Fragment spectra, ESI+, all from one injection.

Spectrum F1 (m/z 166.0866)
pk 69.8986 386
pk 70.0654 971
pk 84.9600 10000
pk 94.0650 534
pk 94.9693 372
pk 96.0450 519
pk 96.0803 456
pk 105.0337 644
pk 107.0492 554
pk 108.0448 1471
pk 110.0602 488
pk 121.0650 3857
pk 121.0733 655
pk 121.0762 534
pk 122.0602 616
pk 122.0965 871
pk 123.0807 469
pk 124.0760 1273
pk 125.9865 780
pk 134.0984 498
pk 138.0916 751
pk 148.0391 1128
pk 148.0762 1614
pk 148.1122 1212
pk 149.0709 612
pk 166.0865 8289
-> Composition C9H12NO2+; not identified further. Elutes at 1.5 min.

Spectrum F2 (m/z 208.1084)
pk 56.0501 432 "C3H6N+ loss of C7H8N2O2"
pk 70.0656 10000 "C4H8N+ loss of C6H6N2O2"
pk 71.0495 538 "C4H7O+ loss of C6H7N3O"
pk 84.0809 626 "C5H10N+ loss of C5H4N2O2"
pk 88.0759 4805 "C4H10NO+ loss of C6H4N2O"
pk 93.0449 1820 "C5H5N2+ loss of C5H9NO2"
pk 98.0604 309
pk 107.0605 347
pk 109.0763 609 "C6H9N2+ loss of C4H5NO2"
pk 110.0602 567 "C6H8NO+ loss of C4H6N2O"
pk 113.0711 599 "C5H9N2O+ loss of C5H5NO"
pk 120.0812 514 "C8H10N+ loss of C2H4N2O2"
pk 123.0915 446 "C7H11N2+ loss of C3H3NO2"
pk 137.0712 441 "C7H9N2O+ loss of C3H5NO"
pk 147.0920 384
pk 148.0762 830 "C9H10NO+ loss of CH4N2O"
pk 149.0710 353
pk 149.1075 598 "C9H13N2+ loss of CHNO2"
pk 162.0913 472
pk 162.1278 736
pk 163.0868 2450 "C9H11N2O+ loss of CH3NO"
pk 163.1234 834
pk 164.1076 441
pk 165.1027 2903 "C9H13N2O+ loss of HNCO"
pk 176.0826 2844 "C9H10N3O+ loss of CH4O"
pk 180.1139 572 "C9H14N3O+ loss of CO"
pk 189.1022 411
pk 190.0853 399
pk 190.0994 321
pk 190.1224 2460
pk 191.0824 1974 "C10H11N2O2+ loss of NH3"
pk 191.1181 3289
pk 208.1112 2817
-> Ion formula probably C10H14N3O2+. Confidence 0.88. Elutes at 1.5 min.

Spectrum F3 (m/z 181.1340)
pk 59.0496 404 "C3H7O+ loss of C7H10N2"
pk 70.0655 611 "C4H8N+ loss of C6H9NO"
pk 72.0811 707 "C4H10N+ loss of C6H7NO"
pk 72.9375 705
pk 95.0857 449 "C7H11+ loss of C3H6N2O"
pk 97.9690 302
pk 101.9500 891
pk 108.0446 10000 "C6H6NO+ loss of C4H11N"
pk 109.0480 333
pk 113.9640 6924
pk 123.0807 823 "C8H11O+ loss of C2H6N2"
pk 124.0762 396
pk 125.0714 385
pk 131.9747 854
pk 138.0917 1127 "C8H12NO+ loss of C2H5N"
pk 141.1024 698 "C7H13N2O+ loss of C3H4"
pk 141.9592 2267
pk 155.0817 454
pk 159.9698 747
pk 165.1028 631 "C9H13N2O+ loss of CH4"
pk 166.0865 873
-> Composition C10H17N2O+; not identified further. This scan alone may not settle the call. Confidence 0.98. Elutes at 1.5 min.

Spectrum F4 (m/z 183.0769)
pk 70.0654 337
pk 72.0810 474
pk 72.9374 451
pk 101.9499 447
pk 108.0446 10000 "C6H6NO+ loss of C2H5NO2"
pk 113.9640 5391
pk 123.0806 616
pk 124.0757 513 "C7H10NO+ loss of CHNO2"
pk 131.9745 700
pk 136.0762 316
pk 138.0919 583
pk 141.1024 717
pk 141.9591 1604
pk 159.9694 533
pk 164.0706 588
pk 166.0866 595
-> Ion C8H11N2O3+, likely [M+H]+ of C8H10N2O3; structure open. Confidence 0.87. Elutes at 1.5 min.

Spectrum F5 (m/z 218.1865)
pk 69.0701 490 "C5H9+ loss of C5H15N3O2"
pk 70.0656 839 "C4H8N+ loss of C6H16N2O2"
pk 86.0967 5718 "C5H12N+ loss of C5H12N2O2"
pk 97.0653 446 "C6H9O+ loss of C4H15N3O"
pk 114.0917 848 "C6H12NO+ loss of C4H12N2O"
pk 117.8468 362
pk 122.1305 424
pk 123.0813 583
pk 128.1074 10000 "C7H14NO+ loss of C3H10N2O"
pk 129.1108 621
pk 154.0865 685
pk 156.0744 390
pk 156.1024 5659
pk 173.1087 431
pk 189.1027 4773
pk 201.1028 1793
pk 202.1236 549
-> Ion formula probably C10H24N3O2+. Confidence 0.71. Elutes at 1.5 min.

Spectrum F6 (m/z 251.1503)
pk 70.0655 5400 "C4H8N+ loss of C8H11N3O2"
pk 72.0812 1914 "C4H10N+ loss of C8H9N3O2"
pk 84.0812 972 "C5H10N+ loss of C7H9N3O2"
pk 100.0755 489 "C5H10NO+ loss of C7H9N3O"
pk 108.0460 396
pk 109.0761 2141 "C6H9N2+ loss of C6H10N2O2"
pk 110.0605 471 "C6H8NO+ loss of C6H11N3O"
pk 113.0713 683 "C5H9N2O+ loss of C7H10N2O"
pk 115.0870 1311 "C5H11N2O+ loss of C7H8N2O"
pk 127.0869 4678 "C6H11N2O+ loss of C6H8N2O"
pk 131.9621 374
pk 136.0755 429 "C8H10NO+ loss of C4H9N3O"
pk 153.0670 634 "C7H9N2O2+ loss of C5H10N2"
pk 153.1029 475 "C8H13N2O+ loss of C4H6N2O"
pk 165.1028 421 "C9H13N2O+ loss of C3H6N2O"
pk 196.1432 479
pk 224.1396 10000 "C11H18N3O2+ loss of HCN"
pk 225.1424 673
pk 233.1280 699
pk 251.1543 445
-> Ion C12H19N4O2+, likely [M+H]+ of C12H18N4O2; structure open. Confidence 0.76. Elutes at 1.5 min.

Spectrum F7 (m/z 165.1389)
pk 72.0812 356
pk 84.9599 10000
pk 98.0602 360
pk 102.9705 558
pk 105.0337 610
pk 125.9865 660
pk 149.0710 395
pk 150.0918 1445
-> Composition C10H17N2+; not identified further. This scan alone may not settle the call. Some main peaks are unassigned, so the spectrum may be mixed. Elutes at 1.6 min.

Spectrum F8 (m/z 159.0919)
pk 81.0450 3896 "C4H5N2+ loss of C6H6"
pk 82.0483 242
pk 91.0544 168 "C7H7+ loss of C3H4N2"
pk 113.9640 1172
pk 131.9750 281
pk 141.9590 146
pk 159.0920 10000 "precursor"
-> Tentatively 5-benzyl-1H-imidazole, c1ccc(Cc2cnc[nH]2)cc1 (C10H10N2, [M+H]+). Class: Benzene and substituted derivatives. Confidence 0.65. Elutes at 1.6 min.
Ranked candidates for C10H10N2 [M+H]+: 5-benzyl-1H-imidazole, c1ccc(Cc2cnc[nH]2)cc1, p=0.65 | not listed, p=0.35

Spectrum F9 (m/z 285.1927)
pk 70.0656 2913 "C4H8N+"
pk 72.0813 348
pk 84.0814 405 "C5H10N+"
pk 86.0966 2407 "C5H12N+ loss of C8H13N3O3"
pk 97.0651 341
pk 115.0869 10000 "C5H11N2O+ loss of C8H14N2O2"
pk 127.0869 1747 "C6H11N2O+ loss of C7H14N2O2"
pk 143.1183 3767 "C7H15N2O+ loss of C6H10N2O2"
pk 155.0818 1488 "C7H11N2O2+ loss of C6H14N2O"
pk 163.0752 421 "C10H11O2+ loss of C3H14N4O"
pk 171.1134 428 "C8H15N2O2+ loss of C5H10N2O"
pk 182.1183 314
-> Ion formula probably C13H25N4O3+. Confidence 0.55. Elutes at 1.6 min.

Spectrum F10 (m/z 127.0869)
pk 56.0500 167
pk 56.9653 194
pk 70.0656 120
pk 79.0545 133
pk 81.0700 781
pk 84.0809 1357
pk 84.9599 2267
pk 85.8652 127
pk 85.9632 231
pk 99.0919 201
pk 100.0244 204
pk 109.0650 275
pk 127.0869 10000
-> Ion formula probably C6H11N2O+. Elutes at 1.6 min.

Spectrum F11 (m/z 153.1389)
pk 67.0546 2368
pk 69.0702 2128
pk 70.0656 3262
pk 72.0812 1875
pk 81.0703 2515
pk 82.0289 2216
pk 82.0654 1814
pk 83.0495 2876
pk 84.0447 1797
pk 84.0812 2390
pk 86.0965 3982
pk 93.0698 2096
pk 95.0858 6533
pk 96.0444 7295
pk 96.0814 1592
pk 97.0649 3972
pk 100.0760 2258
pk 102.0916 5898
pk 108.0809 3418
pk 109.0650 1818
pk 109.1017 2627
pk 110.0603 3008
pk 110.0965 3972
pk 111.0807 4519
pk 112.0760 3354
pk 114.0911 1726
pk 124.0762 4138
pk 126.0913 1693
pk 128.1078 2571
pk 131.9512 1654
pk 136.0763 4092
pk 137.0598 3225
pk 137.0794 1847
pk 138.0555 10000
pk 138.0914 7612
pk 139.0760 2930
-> Ion formula probably C9H17N2+. Some main peaks are unassigned, so the spectrum may be mixed. Elutes at 1.7 min.

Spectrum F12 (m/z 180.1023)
pk 68.0498 439 "C4H6N+ loss of C6H8O2"
pk 70.0655 625 "C4H8N+ loss of C6H6O2"
pk 84.0447 1791 "C4H6NO+ loss of C6H8O"
pk 86.0603 457 "C4H8NO+ loss of C6H6O"
pk 94.0291 748 "C5H4NO+ loss of C5H10O"
pk 94.0654 515 "C6H8N+ loss of C4H6O2"
pk 95.0604 458
pk 105.0337 1467 "C7H5O+ loss of C3H9NO"
pk 107.0493 1432 "C7H7O+ loss of C3H7NO"
pk 108.0449 933 "C6H6NO+ loss of C4H8O"
pk 111.0918 1112
pk 111.9688 1036
pk 114.0552 840 "C5H8NO2+ loss of C5H6"
pk 122.0605 443 "C7H8NO+ loss of C3H6O"
pk 122.0968 598 "C8H12N+ loss of C2H2O2"
pk 123.0800 455 "C8H11O+ loss of C2H3NO"
pk 124.0762 530 "C7H10NO+ loss of C3H4O"
pk 136.0764 2454 "C8H10NO+ loss of C2H4O"
pk 137.1073 602
pk 138.0919 981 "C8H12NO+ loss of C2H2O"
pk 139.0873 517
pk 139.9633 487
pk 148.1126 917
pk 150.0555 541 "C8H8NO2+ loss of C2H6"
pk 151.0869 956
pk 151.1238 461
pk 152.1074 872 "C9H14NO+ loss of CO"
pk 153.1030 443
pk 161.0710 833
pk 162.0552 1953
pk 162.0913 1620 "C10H12NO+ loss of H2O"
pk 163.0870 1387
pk 163.1232 1394
pk 164.0709 2761 "C9H10NO2+ loss of CH4"
pk 164.1069 1137
pk 180.1016 10000 "precursor"
-> Ion C10H14NO2+, likely [M+H]+ of C10H13NO2; structure open. Confidence 0.85. Elutes at 1.7 min.

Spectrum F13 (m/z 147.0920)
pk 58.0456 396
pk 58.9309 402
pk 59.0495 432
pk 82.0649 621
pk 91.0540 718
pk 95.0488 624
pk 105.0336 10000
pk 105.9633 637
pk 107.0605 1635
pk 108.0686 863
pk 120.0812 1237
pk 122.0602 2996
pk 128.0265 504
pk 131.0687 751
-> Ion formula probably C9H11N2+. This scan alone may not settle the call. Some main peaks are unassigned, so the spectrum may be mixed. Elutes at 1.7 min.

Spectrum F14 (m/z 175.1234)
pk 75.9534 975
pk 80.0939 884
pk 84.0807 3201 "C5H10N+ loss of C6H5N"
pk 94.0645 961 "C6H8N+ loss of C5H7N"
pk 105.0702 10000 "C8H9+ loss of C3H6N2"
pk 109.0761 3708 "C6H9N2+ loss of C5H6"
pk 110.0972 1017 "C7H12N+ loss of C4H3N"
pk 128.9504 977
pk 132.0808 1556 "C9H10N+ loss of C2H5N"
pk 134.0590 1014
pk 134.0969 953 "C9H12N+ loss of C2H3N"
pk 148.0758 2849
pk 149.0237 1429
pk 149.0702 1564
pk 149.1075 1384 "C9H13N2+ loss of C2H2"
pk 159.0917 1648 "C10H11N2+ loss of CH4"
pk 160.0755 3850
pk 160.1122 1244
pk 161.0715 1008
-> Composition C11H15N2+; not identified further. This scan alone may not settle the call. Confidence 0.93. Elutes at 1.7 min.

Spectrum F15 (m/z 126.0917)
pk 55.0548 1630 "C4H7+ loss of C3H5NO"
pk 57.0341 734 "C3H5O+ loss of C4H7N"
pk 57.0703 1148 "C4H9+ loss of C3H3NO"
pk 58.0293 1702 "C2H4NO+ loss of C5H8"
pk 58.0656 1235 "C3H8N+ loss of C4H4O"
pk 67.0546 525 "C5H7+ loss of C2H5NO"
pk 68.0581 515
pk 68.9826 1284
pk 69.0339 558 "C4H5O+ loss of C3H7N"
pk 69.0704 939 "C5H9+ loss of C2H3NO"
pk 70.0656 1284 "C4H8N+ loss of C3H4O"
pk 71.0493 476 "C4H7O+ loss of C3H5N"
pk 72.0448 6396 "C3H6NO+ loss of C4H6"
pk 72.0811 10000 "C4H10N+ loss of C3H2O"
pk 78.9337 485
pk 79.0545 600 "C6H7+ loss of CH5NO"
pk 81.0701 1281 "C6H9+ loss of CH3NO"
pk 82.0139 2467
pk 82.0654 1198 "C5H8N+ loss of C2H4O"
pk 83.0492 968 "C5H7O+ loss of C2H5N"
pk 83.0854 1067 "C6H11+ loss of HNCO"
pk 84.0809 1956 "C5H10N+ loss of C2H2O"
pk 84.0894 719
pk 86.0966 1842
pk 86.9560 1566
pk 86.9641 760
pk 86.9930 2981
pk 99.0917 2258
pk 100.0244 5020
pk 100.0759 723 "C5H10NO+ loss of C2H2"
pk 105.0034 2113
pk 109.0655 622 "C7H9O+ loss of NH3"
pk 109.0757 562
pk 110.0089 918
pk 110.0605 630 "C6H8NO+ loss of CH4"
pk 118.0351 770
-> Ion C7H12NO+, likely [M+H]+ of C7H11NO; structure open. Confidence 0.78. Elutes at 1.7 min.

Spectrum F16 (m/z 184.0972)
pk 69.0339 466 "C4H5O+ loss of C5H9NO2"
pk 70.0656 612 "C4H8N+ loss of C5H6O3"
pk 72.0811 380
pk 84.0446 407 "C4H6NO+ loss of C5H8O2"
pk 84.0808 484 "C5H10N+ loss of C4H4O3"
pk 84.9598 793
pk 86.0966 428 "C5H12N+ loss of C4H2O3"
pk 95.0856 1013 "C7H11+ loss of C2H3NO3"
pk 96.0809 513 "C6H10N+ loss of C3H4O3"
pk 98.0602 1304 "C5H8NO+ loss of C4H6O2"
pk 98.0965 370
pk 101.9500 3098
pk 108.0446 1827 "C6H6NO+ loss of C3H8O2"
pk 110.0600 427 "C6H8NO+ loss of C3H6O2"
pk 112.0757 596 "C6H10NO+ loss of C3H4O2"
pk 113.9638 850
pk 114.9661 489
pk 119.9608 925
pk 123.0807 1781 "C8H11O+ loss of CH3NO2"
pk 124.0757 947 "C7H10NO+ loss of C2H4O2"
pk 124.0838 481
pk 125.0601 594 "C7H9O2+ loss of C2H5NO"
pk 126.0917 556 "C7H12NO+ loss of C2H2O2"
pk 137.0793 377
pk 137.0967 533
pk 137.9719 495
pk 138.0918 10000 "C8H12NO+ loss of CH2O2"
pk 138.1282 544
pk 139.0954 762
pk 140.1076 721 "C8H14NO+ loss of CO2"
pk 141.1026 409
pk 151.0863 531
pk 155.1183 402
pk 166.0866 9082 "C9H12NO2+ loss of H2O"
pk 167.0901 497
pk 168.1017 784
-> Ion C9H14NO3+, likely [M+H]+ of C9H13NO3; structure open. Confidence 0.79. Elutes at 1.7 min.

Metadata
Source: Homo sapiens
Instrument: Q Exactive
Treatment: hydrogen peroxide bleaching
Method: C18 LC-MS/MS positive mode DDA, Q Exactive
Material: tooth crown (enamel and dentin)
Project: phase 3 300 human teeth samples
